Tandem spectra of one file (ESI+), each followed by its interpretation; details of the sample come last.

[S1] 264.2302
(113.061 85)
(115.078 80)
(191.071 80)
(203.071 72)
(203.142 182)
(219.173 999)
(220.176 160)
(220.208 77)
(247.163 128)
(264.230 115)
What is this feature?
Mass differences fit C2H7N to 219.173. Tentative composition C17H30NO+. It comes off at 241 s.

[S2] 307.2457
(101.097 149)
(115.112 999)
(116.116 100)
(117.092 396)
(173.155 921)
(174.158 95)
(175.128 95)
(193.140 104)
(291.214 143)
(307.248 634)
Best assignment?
Formula candidates: C16H35O5+ (score 0.40, explains 52%). It comes off at 293 s.

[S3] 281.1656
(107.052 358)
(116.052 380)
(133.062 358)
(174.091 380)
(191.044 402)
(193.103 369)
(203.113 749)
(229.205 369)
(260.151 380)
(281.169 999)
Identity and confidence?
Not annotated. It comes off at 344 s.

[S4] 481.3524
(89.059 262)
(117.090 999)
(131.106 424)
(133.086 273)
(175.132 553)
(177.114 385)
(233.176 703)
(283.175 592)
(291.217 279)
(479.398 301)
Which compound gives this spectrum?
By mass alone: 89.059 C4H9O2+. It comes off at 437 s.

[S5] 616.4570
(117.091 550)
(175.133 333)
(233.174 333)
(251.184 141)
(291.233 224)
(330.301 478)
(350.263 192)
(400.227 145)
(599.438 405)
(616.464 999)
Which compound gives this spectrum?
Tentative composition C30H66NO11+. A better scan would help confirm this. It comes off at 304 s.

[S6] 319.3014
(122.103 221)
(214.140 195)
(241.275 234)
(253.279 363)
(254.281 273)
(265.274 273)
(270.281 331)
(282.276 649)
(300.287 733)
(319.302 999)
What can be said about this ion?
No confident match or formula. It comes off at 312 s.

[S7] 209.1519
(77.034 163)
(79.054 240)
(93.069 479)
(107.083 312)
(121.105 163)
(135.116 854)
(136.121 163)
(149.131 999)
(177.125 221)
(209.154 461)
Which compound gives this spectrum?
Mass differences fit CH4O to 177.125, C2H4O2 to 149.131. Ion formula C13H21O2+; adduct and structure open. A better scan would help confirm this. It comes off at 310 s.

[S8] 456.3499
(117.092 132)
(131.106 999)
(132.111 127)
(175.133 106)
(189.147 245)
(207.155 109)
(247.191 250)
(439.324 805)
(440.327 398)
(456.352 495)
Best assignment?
Mass differences fit NH3 to 439.324. Formula candidates: C26H50NO3S+ (score 0.46, explains 73%). It comes off at 285 s.

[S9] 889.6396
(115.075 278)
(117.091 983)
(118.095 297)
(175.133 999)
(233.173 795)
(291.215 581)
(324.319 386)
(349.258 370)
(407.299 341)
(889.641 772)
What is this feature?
[M+H]+ of C45H92O16; best candidate, uncertain: CC(O)COC(C)COC(C)COC(C)COC(C)COC(C)COC(C)COC(C)COC(C)COC(C)COC(C)COC(C)COC(C)COC(C)COC(C)CO. It comes off at 385 s.
Ranked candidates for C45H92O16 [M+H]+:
- 0.64 CC(O)COC(C)COC(C)COC(C)COC(C)COC(C)COC(C)COC(C)COC(C)COC(C)COC(C)COC(C)COC(C)COC(C)COC(C)CO
- 0.36 none of these

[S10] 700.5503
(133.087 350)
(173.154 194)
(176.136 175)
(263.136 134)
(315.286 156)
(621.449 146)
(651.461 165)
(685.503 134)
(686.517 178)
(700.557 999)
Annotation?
No confident match or formula. It comes off at 414 s.

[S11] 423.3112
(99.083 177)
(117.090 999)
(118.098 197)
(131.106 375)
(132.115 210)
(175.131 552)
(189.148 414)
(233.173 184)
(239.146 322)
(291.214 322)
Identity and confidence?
By mass alone: 132.115 C5H14N3O+, 118.098 C4H12N3O+. It comes off at 410 s.

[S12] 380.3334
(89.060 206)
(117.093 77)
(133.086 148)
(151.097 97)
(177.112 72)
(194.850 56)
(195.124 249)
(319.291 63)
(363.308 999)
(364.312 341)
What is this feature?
Mass differences fit NH3 to 363.308. Likely 3,6,9,12-Tetraoxatetracosan-1-ol, CCCCCCCCCCCCOCCOCCOCCOCCO or a close isomer (C20H42O5, [M+NH4]+). A better scan would help confirm this. It comes off at 401 s.
Ranked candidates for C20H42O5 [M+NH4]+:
- 0.76 3,6,9,12-Tetraoxatetracosan-1-ol, CCCCCCCCCCCCOCCOCCOCCOCCO
- 0.24 none of these

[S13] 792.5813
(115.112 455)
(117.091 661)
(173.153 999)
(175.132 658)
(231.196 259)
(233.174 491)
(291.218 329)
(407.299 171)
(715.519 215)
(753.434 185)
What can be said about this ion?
Not annotated. It comes off at 390 s.

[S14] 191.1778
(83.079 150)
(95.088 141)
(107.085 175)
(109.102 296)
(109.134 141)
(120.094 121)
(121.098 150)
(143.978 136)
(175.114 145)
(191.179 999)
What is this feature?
Ion formula C14H23+; adduct and structure open. A better scan would help confirm this. It comes off at 361 s.

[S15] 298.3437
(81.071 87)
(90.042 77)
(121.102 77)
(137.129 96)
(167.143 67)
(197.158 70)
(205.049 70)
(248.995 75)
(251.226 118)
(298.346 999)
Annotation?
By mass alone: 81.071 C6H9+. It comes off at 386 s.

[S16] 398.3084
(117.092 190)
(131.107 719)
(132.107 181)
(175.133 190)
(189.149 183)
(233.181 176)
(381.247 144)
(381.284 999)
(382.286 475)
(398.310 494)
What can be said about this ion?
Mass differences fit NH3 to 381.284. It comes off at 261 s.

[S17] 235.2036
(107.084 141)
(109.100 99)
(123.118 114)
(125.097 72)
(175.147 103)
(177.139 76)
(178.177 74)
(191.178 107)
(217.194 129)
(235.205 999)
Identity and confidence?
Mass differences fit H2O to 217.194. Tentative composition C16H27O+. It comes off at 413 s.

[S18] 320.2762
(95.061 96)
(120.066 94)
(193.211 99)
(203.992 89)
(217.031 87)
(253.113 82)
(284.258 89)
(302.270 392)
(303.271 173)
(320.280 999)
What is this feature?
Mass differences fit 2 H2O to 284.258. By mass alone: 95.061 C5H7N2+. It comes off at 269 s.

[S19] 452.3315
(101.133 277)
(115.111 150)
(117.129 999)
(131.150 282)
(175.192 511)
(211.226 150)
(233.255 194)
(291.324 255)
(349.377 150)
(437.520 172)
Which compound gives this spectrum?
By mass alone: 117.129 C7H17O+, 101.133 C7H17+. It comes off at 423 s.

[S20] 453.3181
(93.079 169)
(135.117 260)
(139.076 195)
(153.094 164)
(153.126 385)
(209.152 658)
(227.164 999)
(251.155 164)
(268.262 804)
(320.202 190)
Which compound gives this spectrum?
Tentative composition C26H45O6+. This ion alone may not settle the call. It comes off at 310 s.

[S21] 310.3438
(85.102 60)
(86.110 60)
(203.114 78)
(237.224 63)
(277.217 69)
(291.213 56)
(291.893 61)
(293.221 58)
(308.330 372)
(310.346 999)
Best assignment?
By mass alone: 85.102 C6H13+. Formula candidates: C21H44N+ (score 0.08, explains 26%). It comes off at 369 s.

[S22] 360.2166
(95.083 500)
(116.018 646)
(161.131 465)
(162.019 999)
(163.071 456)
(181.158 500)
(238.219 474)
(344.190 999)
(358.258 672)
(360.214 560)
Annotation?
Not annotated. It comes off at 236 s.

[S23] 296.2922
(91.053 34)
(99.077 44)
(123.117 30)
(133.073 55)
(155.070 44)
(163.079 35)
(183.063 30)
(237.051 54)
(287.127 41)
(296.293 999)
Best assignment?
Tentative composition C19H38NO+. Possibly formed in the source. It comes off at 349 s.

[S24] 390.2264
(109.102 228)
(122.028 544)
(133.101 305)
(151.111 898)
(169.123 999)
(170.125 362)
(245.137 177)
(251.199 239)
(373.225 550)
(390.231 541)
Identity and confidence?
Tentative composition C19H36NO5S+. A better scan would help confirm this. It comes off at 236 s.

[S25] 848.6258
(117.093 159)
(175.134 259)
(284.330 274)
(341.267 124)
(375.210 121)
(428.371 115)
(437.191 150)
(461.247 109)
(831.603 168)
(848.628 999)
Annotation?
Mass differences fit NH3 to 831.603. Tentative composition C42H90NO15+. This ion alone may not settle the call. It comes off at 371 s.

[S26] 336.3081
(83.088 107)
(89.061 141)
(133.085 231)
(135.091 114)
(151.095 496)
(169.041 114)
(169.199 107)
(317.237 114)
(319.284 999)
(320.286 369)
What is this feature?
Mass differences fit NH3 to 319.284. By mass alone: 89.061 C4H9O2+. It comes off at 402 s.

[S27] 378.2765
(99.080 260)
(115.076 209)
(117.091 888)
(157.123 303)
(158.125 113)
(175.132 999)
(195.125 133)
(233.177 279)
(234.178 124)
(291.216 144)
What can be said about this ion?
Formula candidates: C19H41NO4P+ (score 0.12, explains 71%). It comes off at 404 s.

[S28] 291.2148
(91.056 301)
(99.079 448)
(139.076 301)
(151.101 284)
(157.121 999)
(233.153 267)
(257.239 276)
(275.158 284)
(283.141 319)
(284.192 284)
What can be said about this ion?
Not annotated. It comes off at 345 s.

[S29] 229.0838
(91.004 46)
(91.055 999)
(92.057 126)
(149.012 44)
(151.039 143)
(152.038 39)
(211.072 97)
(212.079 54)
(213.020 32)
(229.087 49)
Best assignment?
Likely formula C14H12O3 ([M+H]+, ion C14H13O3+). A better scan would help confirm this. It comes off at 349 s.
Ranked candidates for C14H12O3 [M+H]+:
- 0.30 4-(Benzyloxy)benzoic acid, O=C(O)c1ccc(OCc2ccccc2)cc1
- 0.03 3-phenylmethoxybenzoic acid, O=C(O)c1cccc(OCc2ccccc2)c1
- 0.67 none of these

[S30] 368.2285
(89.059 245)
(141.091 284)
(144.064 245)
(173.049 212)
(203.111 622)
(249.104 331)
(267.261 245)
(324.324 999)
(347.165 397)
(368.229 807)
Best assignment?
By mass alone: 89.059 C4H9O2+. It comes off at 393 s.

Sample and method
Organism or sample type: Homo sapiens
Instrument: maXis
Method: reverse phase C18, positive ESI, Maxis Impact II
Time: Week 3
Material: skin swab, armpit
Clinical group: healthy
Dataset: Lululemon clothes study
Tags: clothes, beauty
